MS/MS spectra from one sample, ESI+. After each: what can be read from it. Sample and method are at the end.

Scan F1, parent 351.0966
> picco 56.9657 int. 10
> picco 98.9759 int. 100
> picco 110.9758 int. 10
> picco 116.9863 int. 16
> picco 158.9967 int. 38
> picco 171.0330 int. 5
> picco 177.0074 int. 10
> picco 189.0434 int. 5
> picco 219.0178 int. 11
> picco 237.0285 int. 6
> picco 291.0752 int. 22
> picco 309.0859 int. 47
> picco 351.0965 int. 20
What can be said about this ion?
Reads as calcium adduct ion (CaC12H23O9+). (p = 0.72). CE 27.5.

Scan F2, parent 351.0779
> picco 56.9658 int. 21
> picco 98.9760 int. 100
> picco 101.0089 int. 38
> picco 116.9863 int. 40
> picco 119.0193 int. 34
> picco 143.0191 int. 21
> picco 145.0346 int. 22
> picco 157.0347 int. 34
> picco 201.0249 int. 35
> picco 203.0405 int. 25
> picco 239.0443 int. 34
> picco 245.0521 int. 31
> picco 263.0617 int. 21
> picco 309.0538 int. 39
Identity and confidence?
Not annotated. CE 27.5.

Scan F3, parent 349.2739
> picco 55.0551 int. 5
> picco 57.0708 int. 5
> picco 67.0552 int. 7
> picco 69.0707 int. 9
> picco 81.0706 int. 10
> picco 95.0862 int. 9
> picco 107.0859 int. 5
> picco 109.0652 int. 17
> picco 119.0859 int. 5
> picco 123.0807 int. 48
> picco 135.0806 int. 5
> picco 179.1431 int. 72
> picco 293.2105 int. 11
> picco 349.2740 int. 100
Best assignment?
Tentatively 12,15-Epoxy-13,14-dimethyleicosa-10,12,14-trienoic acid, CCCCCc1oc(C=CCCCCCCCCC(=O)O)c(C)c1C or a related isomer (C22H36O3, [M+H]+). Class: Fatty Acyls. (p = 0.55). CE 27.5.
Structure candidates for C22H36O3 [M+H]+, most likely first: 12,15-Epoxy-13,14-dimethyleicosa-10,12,14-trienoic acid, CCCCCc1oc(C=CCCCCCCCCC(=O)O)c(C)c1C 0.55; something else 0.45
Fragment ions: 349.2740: precursor; 179.1431: C12H19O+; 135.0806: C9H11O+; 123.0807: C8H11O+; 119.0859: C9H11+; 109.0652: C7H9O+; 107.0859: C8H11+; 95.0862: C7H11+; 81.0706: C6H9+; 69.0707: C5H9+; 67.0552: C5H7+; 57.0708: C4H9+; 55.0551: C4H7+

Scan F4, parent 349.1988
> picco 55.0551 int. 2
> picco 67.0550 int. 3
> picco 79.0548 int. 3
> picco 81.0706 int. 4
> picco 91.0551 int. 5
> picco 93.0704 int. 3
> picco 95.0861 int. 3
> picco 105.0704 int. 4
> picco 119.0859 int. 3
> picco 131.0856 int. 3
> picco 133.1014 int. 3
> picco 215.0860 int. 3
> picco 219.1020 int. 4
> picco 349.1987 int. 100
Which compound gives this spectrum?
Low-mass fragments fit 133.1014 C10H13+, 131.0856 C10H11+, 119.0859 C9H11+, 105.0704 C8H9+, 95.0861 C7H11+, 93.0704 C7H9+, 91.0551 C7H7+, 81.0706 C6H9+, 79.0548 C6H7+, 67.0550 C5H7+. Often a marker: 91.0551 (benzyl or tropylium); isomers are possible. CE 27.5.

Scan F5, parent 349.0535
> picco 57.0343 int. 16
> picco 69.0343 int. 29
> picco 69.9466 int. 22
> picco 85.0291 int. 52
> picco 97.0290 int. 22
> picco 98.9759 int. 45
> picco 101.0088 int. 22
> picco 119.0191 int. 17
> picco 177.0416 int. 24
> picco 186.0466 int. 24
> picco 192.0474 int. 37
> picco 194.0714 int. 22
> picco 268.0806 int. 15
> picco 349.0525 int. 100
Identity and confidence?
Low-mass fragments fit 97.0290 C5H5O2+, 85.0291 C4H5O2+, 69.0343 C4H5O+. CE 27.5.

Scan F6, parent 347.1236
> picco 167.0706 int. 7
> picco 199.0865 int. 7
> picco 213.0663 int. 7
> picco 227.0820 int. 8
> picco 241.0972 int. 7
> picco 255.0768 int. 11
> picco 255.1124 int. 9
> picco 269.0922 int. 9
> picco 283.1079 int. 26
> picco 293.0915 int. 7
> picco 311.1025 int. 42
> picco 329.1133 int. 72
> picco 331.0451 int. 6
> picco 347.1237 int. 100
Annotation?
Likely formula C17H18N2O6 ([M+H]+, ion C17H19N2O6+). (p = 0.87). CE 27.5.
Fragment ions: 347.1237: precursor; 329.1133: C17H17N2O5+ loss of H2O; 311.1025: C17H15N2O4+ loss of 2 H2O; 283.1079: C16H15N2O3+ loss of CH2O2 + H2O; 269.0922: C15H13N2O3+ loss of C2H6O3; 255.0768: C14H11N2O3+ loss of C3H8O3; 241.0972: C14H13N2O2+; 227.0820: C13H11N2O2+; 213.0663: C12H9N2O2+; 199.0865: C12H11N2O+; 167.0706: C9H11O3+

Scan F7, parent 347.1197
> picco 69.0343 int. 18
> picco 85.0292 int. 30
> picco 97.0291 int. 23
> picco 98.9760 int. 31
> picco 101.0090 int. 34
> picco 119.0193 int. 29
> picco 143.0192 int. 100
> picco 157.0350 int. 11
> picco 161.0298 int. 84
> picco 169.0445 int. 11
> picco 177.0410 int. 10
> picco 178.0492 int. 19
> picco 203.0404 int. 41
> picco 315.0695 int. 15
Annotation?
Low-mass fragments fit 97.0291 C5H5O2+, 85.0292 C4H5O2+. CE 27.5.

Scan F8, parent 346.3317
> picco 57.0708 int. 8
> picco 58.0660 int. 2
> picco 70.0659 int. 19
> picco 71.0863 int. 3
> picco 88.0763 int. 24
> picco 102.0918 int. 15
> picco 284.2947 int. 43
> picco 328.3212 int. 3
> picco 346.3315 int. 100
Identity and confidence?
Tentatively 2-[2-(2-hydroxyethoxy)ethyl-tetradecylamino]ethanol, CCCCCCCCCCCCCCN(CCO)CCOCCO or a related isomer (C20H43NO3, [M+H]+). (p = 0.54). CE 27.5.
Structure candidates for C20H43NO3 [M+H]+, most likely first: 2-[2-(2-hydroxyethoxy)ethyl-tetradecylamino]ethanol, CCCCCCCCCCCCCCN(CCO)CCOCCO 0.54; something else 0.46
Fragment ions: 346.3315: precursor; 328.3212: C20H42NO2+ loss of H2O; 284.2947: C18H38NO+ loss of C2H6O2; 102.0918: C5H12NO+; 88.0763: C4H10NO+; 71.0863: C5H11+; 70.0659: C4H8N+; 58.0660: C3H8N+; 57.0708: C4H9+

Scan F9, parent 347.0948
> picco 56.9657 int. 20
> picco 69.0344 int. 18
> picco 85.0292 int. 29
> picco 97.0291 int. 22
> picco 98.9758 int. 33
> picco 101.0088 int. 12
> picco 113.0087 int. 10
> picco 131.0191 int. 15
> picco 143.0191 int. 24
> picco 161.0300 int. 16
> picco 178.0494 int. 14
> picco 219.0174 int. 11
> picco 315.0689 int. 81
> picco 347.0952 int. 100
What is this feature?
Ion formula probably C12H20NaO10+. (p = 0.81). CE 27.5.
Fragment ions: 347.0952: precursor; 315.0689: C11H16NaO9+ loss of CH4O; 143.0191: C2H7O7+; 113.0087: CH5O6+; 97.0291: C5H5O2+; 85.0292: C4H5O2+; 69.0344: C4H5O+

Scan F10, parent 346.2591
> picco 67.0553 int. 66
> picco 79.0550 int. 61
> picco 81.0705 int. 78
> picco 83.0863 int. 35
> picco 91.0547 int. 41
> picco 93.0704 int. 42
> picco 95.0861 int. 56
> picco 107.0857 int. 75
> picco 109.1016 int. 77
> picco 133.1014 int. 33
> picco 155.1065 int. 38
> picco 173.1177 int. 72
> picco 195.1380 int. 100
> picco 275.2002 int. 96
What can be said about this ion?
Likely formula C18H32O5 ([M+NH4]+, ion C18H36NO5+). (p = 0.82). CE 27.5.
Fragment ions: 173.1177: C9H17O3+; 155.1065: C9H15O2+; 133.1014: C10H13+; 109.1016: C8H13+; 107.0857: C8H11+; 95.0861: C7H11+; 93.0704: C7H9+; 91.0547: C7H7+; 83.0863: C6H11+; 81.0705: C6H9+; 79.0550: C6H7+; 67.0553: C5H7+

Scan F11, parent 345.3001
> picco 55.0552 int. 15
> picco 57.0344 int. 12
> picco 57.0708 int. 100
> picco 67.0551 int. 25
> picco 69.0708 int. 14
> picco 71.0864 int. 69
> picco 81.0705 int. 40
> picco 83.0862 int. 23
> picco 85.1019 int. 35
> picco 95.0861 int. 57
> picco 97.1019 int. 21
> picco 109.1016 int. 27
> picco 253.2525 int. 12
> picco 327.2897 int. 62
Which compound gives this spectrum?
Likely the lipid MG 17:0 (C20H40O4, [M+H]+). (p = 0.77). CE 27.5.
Fragment ions: 327.2897: C20H39O3+ loss of H2O; 253.2525: C17H33O+ loss of C3H8O3; 109.1016: C8H13+; 97.1019: C7H13+; 95.0861: C7H11+; 85.1019: C6H13+; 83.0862: C6H11+; 81.0705: C6H9+; 71.0864: C5H11+; 69.0708: C5H9+; 67.0551: C5H7+; 57.0708: C4H9+; 57.0344: C3H5O+; 55.0552: C4H7+

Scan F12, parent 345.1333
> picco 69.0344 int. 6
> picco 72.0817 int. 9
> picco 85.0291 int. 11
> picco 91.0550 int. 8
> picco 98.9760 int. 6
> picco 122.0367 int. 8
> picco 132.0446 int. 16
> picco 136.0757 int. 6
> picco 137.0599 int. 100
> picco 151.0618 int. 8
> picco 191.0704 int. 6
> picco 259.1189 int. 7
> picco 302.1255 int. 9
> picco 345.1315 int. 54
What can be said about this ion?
Low-mass fragments fit 151.0618 C6H7N4O+, 91.0550 C7H7+, 85.0291 C4H5O2+. CE 27.5.

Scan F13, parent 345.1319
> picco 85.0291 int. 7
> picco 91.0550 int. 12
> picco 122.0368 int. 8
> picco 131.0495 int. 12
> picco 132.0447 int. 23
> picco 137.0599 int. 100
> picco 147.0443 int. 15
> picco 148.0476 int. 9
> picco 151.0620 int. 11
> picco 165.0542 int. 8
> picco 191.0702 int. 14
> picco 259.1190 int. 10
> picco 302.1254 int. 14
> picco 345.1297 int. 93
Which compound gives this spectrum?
Low-mass fragments fit 151.0620 C6H7N4O+, 91.0550 C7H7+, 85.0291 C4H5O2+. CE 27.5.

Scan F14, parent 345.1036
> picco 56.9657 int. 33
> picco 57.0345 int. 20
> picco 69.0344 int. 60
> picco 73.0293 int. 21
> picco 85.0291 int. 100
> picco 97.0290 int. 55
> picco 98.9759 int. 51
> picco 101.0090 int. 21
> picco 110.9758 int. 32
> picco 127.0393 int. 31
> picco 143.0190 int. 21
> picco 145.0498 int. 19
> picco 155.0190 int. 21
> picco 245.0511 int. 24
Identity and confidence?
Low-mass fragments fit 127.0393 C6H7O3+, 97.0290 C5H5O2+, 85.0291 C4H5O2+, 73.0293 C3H5O2+. CE 27.5.

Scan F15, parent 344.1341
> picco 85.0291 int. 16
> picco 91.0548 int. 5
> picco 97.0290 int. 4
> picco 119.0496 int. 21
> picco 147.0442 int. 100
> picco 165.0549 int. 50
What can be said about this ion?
Tentatively Coumaroyl Hexoside, O=C(C=Cc1ccc(O)cc1)OC1OC(CO)C(O)C(O)C1O or a related isomer (C15H18O8, [M+NH4]+). Class: Cinnamic acids and derivatives. (p = 0.55). CE 27.5.
Structure candidates for C15H18O8 [M+NH4]+, most likely first: Coumaroyl Hexoside, O=C(C=Cc1ccc(O)cc1)OC1OC(CO)C(O)C(O)C1O 0.55; O=C(C=Cc1ccccc1O)OC1OC(CO)C(O)C(O)C1O 0.05; O=C(C=Cc1ccc(O)cc1)OCC1OC(O)C(O)C(O)C1O 0.04; O=C(O)C=Cc1ccc(OC2OC(CO)C(O)C(O)C2O)cc1 0.04; something else 0.32
Fragment ions: 165.0549: C9H9O3+; 147.0442: C9H7O2+; 119.0496: C8H7O+; 97.0290: C5H5O2+; 91.0548: C7H7+; 85.0291: C4H5O2+

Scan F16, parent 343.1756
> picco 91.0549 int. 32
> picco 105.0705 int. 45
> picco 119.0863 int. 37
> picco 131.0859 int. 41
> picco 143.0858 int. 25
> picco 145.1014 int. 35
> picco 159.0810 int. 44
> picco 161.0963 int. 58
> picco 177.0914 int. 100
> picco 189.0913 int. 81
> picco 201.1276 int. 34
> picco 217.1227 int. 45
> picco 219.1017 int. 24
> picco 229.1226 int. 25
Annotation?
Likely formula C17H26O7 ([M+H]+, ion C17H27O7+). (p = 0.73). CE 27.5.
Fragment ions: 229.1226: C15H17O2+; 217.1227: C14H17O2+; 201.1276: C14H17O+; 177.0914: C11H13O2+; 161.0963: C11H13O+; 159.0810: C11H11O+; 145.1014: C11H13+; 143.0858: C11H11+; 131.0859: C10H11+; 119.0863: C9H11+; 105.0705: C8H9+; 91.0549: C7H7+

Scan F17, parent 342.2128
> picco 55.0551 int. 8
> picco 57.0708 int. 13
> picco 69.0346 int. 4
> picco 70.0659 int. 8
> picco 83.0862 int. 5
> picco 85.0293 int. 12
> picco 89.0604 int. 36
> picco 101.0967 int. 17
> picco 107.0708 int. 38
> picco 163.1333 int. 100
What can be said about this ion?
[M+NH4]+ of C14H28O8; probably CCCCOCCOCCOC1OC(CO)C(O)C(O)C1O or a near isomer. (p = 0.73). CE 27.5.
Structure candidates for C14H28O8 [M+NH4]+, most likely first: CCCCOCCOCCOC1OC(CO)C(O)C(O)C1O 0.73; something else 0.27
Fragment ions: 163.1333: C8H19O3+; 107.0708: C4H11O3+; 101.0967: C6H13O+; 89.0604: C4H9O2+; 85.0293: C4H5O2+; 83.0862: C6H11+; 69.0346: C4H5O+; 57.0708: C4H9+; 55.0551: C4H7+

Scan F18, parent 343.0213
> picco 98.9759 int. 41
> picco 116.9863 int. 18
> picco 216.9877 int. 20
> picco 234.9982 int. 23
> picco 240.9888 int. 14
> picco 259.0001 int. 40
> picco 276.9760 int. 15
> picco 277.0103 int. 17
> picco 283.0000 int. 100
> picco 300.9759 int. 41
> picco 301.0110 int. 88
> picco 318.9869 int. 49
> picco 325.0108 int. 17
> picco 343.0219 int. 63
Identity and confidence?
Likely metal adduct ion. (p = 0.54). CE 27.5.

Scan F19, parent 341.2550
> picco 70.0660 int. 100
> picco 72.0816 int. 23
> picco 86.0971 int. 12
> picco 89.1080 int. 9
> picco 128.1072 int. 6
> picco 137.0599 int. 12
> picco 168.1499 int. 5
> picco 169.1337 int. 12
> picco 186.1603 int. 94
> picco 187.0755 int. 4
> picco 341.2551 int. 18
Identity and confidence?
Ion formula probably C17H33N4O3+. (p = 0.59). CE 27.5.
Fragment ions: 341.2551: precursor; 187.0755: C12H11O2+; 186.1603: C9H20N3O+; 169.1337: C9H17N2O+; 168.1499: C9H18N3+; 137.0599: C8H9O2+; 128.1072: C7H14NO+; 89.1080: C4H13N2+; 86.0971: C5H12N+; 72.0816: C4H10N+; 70.0660: C4H8N+

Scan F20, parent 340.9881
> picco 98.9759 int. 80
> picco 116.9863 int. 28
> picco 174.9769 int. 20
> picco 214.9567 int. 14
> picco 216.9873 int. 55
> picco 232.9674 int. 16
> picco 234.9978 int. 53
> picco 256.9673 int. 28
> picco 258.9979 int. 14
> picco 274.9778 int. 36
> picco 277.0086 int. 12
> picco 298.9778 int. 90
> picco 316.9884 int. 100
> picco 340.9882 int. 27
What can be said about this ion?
Likely inorganic or metal-containing ion. (p = 0.80). CE 27.5.

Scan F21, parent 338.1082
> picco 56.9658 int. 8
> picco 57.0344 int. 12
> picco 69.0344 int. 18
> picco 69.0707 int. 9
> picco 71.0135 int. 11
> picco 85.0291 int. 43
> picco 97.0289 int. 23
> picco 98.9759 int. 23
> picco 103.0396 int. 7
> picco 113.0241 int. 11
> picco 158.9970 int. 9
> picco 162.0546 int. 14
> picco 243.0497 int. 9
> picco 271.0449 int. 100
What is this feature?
Ion formula probably C12H20NO10+. (p = 0.86). CE 27.5.
Fragment ions: 271.0449: C11H11O8+ loss of CH9NO2; 243.0497: C10H11O7+ loss of C2H9NO3; 162.0546: C9H8NO2+; 113.0241: C5H5O3+; 103.0396: C4H7O3+; 97.0289: C5H5O2+; 85.0291: C4H5O2+; 71.0135: C3H3O2+; 69.0707: C5H9+; 69.0344: C4H5O+; 57.0344: C3H5O+

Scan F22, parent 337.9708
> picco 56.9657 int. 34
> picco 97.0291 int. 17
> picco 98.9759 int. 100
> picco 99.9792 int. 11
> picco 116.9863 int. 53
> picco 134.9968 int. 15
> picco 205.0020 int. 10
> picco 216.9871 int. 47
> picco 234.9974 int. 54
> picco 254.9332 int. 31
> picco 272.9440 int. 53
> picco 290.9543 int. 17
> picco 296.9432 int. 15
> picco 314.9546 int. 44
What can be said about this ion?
Likely inorganic or metal-containing ion. (p = 0.80). CE 27.5.

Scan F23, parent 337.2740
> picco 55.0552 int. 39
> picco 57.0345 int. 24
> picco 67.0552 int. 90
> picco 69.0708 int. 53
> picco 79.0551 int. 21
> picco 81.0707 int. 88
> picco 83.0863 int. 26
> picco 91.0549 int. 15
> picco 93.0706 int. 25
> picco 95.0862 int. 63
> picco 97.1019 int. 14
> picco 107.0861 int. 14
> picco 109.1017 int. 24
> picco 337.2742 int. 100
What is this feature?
Likely the lipid MG 18:2 (C21H38O4, [M+H-H2O]+). (p = 0.70). CE 27.5.
Fragment ions: 337.2742: precursor; 109.1017: C8H13+; 107.0861: C8H11+; 97.1019: C7H13+; 95.0862: C7H11+; 93.0706: C7H9+; 91.0549: C7H7+; 83.0863: C6H11+; 81.0707: C6H9+; 79.0551: C6H7+; 69.0708: C5H9+; 67.0552: C5H7+; 57.0345: C3H5O+; 55.0552: C4H7+

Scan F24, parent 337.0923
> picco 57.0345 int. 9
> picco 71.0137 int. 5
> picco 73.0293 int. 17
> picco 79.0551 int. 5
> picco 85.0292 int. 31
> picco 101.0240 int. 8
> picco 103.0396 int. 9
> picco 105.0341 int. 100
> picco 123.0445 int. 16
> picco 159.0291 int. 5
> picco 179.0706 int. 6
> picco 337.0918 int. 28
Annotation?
Ion formula probably C16H17O8+. (p = 0.85). CE 27.5.
Fragment ions: 337.0918: precursor; 179.0706: C10H11O3+; 159.0291: C6H7O5+; 123.0445: C7H7O2+; 105.0341: C7H5O+; 103.0396: C4H7O3+; 101.0240: C4H5O3+; 85.0292: C4H5O2+; 79.0551: C6H7+; 73.0293: C3H5O2+; 71.0137: C3H3O2+; 57.0345: C3H5O+

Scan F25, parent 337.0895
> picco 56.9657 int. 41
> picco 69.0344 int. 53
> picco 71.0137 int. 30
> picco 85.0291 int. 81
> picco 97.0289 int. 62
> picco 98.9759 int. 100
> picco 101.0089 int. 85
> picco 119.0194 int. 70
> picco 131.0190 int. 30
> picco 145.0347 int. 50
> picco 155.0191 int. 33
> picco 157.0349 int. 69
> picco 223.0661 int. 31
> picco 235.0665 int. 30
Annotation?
Low-mass fragments fit 97.0289 C5H5O2+, 85.0291 C4H5O2+. CE 27.5.

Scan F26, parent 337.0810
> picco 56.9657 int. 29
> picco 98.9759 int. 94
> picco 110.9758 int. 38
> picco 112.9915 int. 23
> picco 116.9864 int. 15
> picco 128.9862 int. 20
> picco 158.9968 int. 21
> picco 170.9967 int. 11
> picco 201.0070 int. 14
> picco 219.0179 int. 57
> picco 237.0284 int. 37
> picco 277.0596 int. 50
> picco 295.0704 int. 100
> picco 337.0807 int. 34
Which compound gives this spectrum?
Reads as calcium adduct ion (CaC11H21O9+). (p = 0.89). CE 27.5.

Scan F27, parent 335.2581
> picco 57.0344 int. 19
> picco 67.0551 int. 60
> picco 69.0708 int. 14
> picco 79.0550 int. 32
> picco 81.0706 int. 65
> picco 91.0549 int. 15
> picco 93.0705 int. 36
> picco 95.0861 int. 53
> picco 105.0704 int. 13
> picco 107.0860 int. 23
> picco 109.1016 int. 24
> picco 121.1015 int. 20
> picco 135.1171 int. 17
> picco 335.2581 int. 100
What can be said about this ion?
A weak lead: MG 18:3, C21H36O4, [M+H-H2O]+. (p = 0.60). CE 27.5.
Fragment ions: 335.2581: precursor; 135.1171: C10H15+; 121.1015: C9H13+; 109.1016: C8H13+; 107.0860: C8H11+; 105.0704: C8H9+; 95.0861: C7H11+; 93.0705: C7H9+; 91.0549: C7H7+; 81.0706: C6H9+; 79.0550: C6H7+; 69.0708: C5H9+; 67.0551: C5H7+; 57.0344: C3H5O+

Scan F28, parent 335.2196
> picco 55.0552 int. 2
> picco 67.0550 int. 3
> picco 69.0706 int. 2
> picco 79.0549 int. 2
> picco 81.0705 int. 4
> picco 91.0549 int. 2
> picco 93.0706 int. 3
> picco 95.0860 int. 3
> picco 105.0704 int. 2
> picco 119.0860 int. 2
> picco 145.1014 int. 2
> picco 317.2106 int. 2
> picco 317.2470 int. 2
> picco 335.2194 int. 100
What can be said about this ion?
Losses from the precursor: H2O to 317.2106. Low-mass fragments fit 119.0860 C9H11+, 105.0704 C8H9+, 95.0860 C7H11+, 93.0706 C7H9+, 91.0549 C7H7+, 81.0705 C6H9+, 79.0549 C6H7+, 69.0706 C5H9+, 67.0550 C5H7+. Often a marker: 91.0549 (benzyl or tropylium); isomers are possible. CE 27.5.

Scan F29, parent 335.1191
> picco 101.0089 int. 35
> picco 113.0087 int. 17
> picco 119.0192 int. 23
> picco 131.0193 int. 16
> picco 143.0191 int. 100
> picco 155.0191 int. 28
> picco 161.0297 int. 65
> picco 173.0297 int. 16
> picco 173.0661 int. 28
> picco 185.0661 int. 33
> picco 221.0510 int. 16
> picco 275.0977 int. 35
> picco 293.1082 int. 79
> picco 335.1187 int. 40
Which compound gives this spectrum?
Losses from the precursor: C2H2O to 293.1082, C2H4O2 to 275.0977, C6H10O5 to 173.0661. CE 27.5.

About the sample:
Source given for the study: Euonymus alatus
MS platform: Q Exactive
Project: Reference metabolome of Euonymus alatus, several tissues, redundant spectra removed
